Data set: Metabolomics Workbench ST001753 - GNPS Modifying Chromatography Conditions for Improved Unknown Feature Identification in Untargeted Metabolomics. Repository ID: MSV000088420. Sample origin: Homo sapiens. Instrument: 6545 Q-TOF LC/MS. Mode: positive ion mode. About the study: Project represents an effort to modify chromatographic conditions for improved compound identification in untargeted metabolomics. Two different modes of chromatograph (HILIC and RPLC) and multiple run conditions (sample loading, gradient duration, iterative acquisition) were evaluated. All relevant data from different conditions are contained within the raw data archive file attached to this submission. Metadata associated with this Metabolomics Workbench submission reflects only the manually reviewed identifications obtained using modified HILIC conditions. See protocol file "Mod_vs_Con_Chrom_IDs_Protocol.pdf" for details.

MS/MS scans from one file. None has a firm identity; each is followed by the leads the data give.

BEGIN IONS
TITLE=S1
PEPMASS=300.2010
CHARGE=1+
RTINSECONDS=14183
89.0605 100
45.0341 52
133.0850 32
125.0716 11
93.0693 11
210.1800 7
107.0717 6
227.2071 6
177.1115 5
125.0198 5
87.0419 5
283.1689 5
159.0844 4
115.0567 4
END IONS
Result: [M+NH4]+ of C12H26O7, probably Hexaethylene glycol, OCCOCCOCCOCCOCCOCCO.
Annotated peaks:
45.0341 = C2H5O+
89.0605 = C4H9O2+ from *CCOCCO
93.0693 = C7H9+
107.0717 = C4H11O3+ from *OCCOCCO
133.0850 = C6H13O3+ from *CCOCCOCCO
Ranked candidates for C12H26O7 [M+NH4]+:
Hexaethylene glycol, OCCOCCOCCOCCOCCOCCO: 88%
not listed: 12%

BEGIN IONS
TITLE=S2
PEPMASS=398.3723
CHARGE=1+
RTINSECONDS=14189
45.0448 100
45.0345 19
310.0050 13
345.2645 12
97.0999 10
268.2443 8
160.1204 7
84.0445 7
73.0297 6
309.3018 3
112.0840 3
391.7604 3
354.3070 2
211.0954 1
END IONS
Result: Low-mass fragments fit 97.0999 C7H13+, 84.0445 C4H6NO+, 73.0297 C3H5O2+, 45.0345 C2H5O+. Ranked ion formulas (unconfirmed): C23H48N3O2+ (63% of fragment height).

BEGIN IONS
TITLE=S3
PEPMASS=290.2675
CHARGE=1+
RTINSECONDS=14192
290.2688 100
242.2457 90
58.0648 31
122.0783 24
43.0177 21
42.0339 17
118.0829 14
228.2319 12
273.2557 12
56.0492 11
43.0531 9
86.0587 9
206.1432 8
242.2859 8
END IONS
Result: Tentative composition C16H36NO3+.
Annotated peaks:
42.0339 = C2H4N+
43.0177 = C2H3O+
43.0531 = C3H7+
56.0492 = C3H6N+
58.0648 = C3H8N+
86.0587 = C4H8NO+
228.2319 = C14H30NO+ (C2H6O2 lost)
242.2457 = C15H32NO+ (CH4O2 lost)
290.2688 = C16H36NO3+ (precursor)
Ranked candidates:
N,N-bis(2-hydroxyethyl)dodecan-1-amine oxide, CCCCCCCCCCCC[N+]([O-])(CCO)CCO as [M+H]+: 11%
16-hydroxypalmitic acid, O=C(O)CCCCCCCCCCCCCCCO as [M+NH4]+: 3%
not listed: 86%
